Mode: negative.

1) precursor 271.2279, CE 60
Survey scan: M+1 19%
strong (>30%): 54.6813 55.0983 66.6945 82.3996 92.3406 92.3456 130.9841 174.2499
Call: Best ion formula, uncertain: C16H31O3-. A better scan would help confirm this. Much of the strong signal is not assigned to this ion. tR 578 s.

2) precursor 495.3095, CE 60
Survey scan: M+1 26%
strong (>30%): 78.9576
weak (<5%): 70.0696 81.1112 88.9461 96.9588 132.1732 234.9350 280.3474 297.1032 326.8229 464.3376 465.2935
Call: Best ion formula, uncertain: C24H48O8P-. A better scan would help confirm this. tR 579 s.

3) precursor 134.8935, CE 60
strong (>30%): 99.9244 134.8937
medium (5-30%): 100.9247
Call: Reads as inorganic or metal-containing ion. A better scan would help confirm this. (p = 0.78). tR 583 s.

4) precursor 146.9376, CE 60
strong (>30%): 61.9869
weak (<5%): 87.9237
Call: Reads as inorganic or metal-containing ion. (p = 0.80) The spectrum may be mixed. tR 583 s.

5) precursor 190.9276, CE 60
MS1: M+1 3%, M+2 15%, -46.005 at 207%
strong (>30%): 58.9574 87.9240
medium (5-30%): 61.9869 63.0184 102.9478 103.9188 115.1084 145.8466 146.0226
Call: Reads as inorganic or metal-containing ion. (p = 0.80). tR 585 s.

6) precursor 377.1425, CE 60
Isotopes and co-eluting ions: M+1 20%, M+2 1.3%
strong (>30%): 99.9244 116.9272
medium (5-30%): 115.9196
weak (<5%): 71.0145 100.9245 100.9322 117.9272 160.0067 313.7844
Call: Reads as iron adduct ion (FeC16H32NO3Cl-). (p = 0.59). tR 585 s.

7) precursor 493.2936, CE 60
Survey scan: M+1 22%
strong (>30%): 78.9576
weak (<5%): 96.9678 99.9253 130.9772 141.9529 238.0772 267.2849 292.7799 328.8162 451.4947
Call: Best ion formula, uncertain: C24H46O8P-. A better scan would help confirm this. tR 589 s.

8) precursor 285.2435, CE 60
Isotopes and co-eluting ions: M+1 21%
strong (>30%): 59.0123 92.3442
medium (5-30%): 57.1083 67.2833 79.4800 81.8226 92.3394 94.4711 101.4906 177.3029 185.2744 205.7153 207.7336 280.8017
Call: Best ion formula, uncertain: C17H33O3-. A better scan would help confirm this. Much of the strong signal is not assigned to this ion. tR 589 s.

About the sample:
Species: Rattus norvegicus
Mass spectrometer: Thermo Q Exactive Orbitrap
Health: healthy control
Treatment: normal saline (control)
Material: feces
Run details: concentration: 0.90%; sample source: normal saline
Study: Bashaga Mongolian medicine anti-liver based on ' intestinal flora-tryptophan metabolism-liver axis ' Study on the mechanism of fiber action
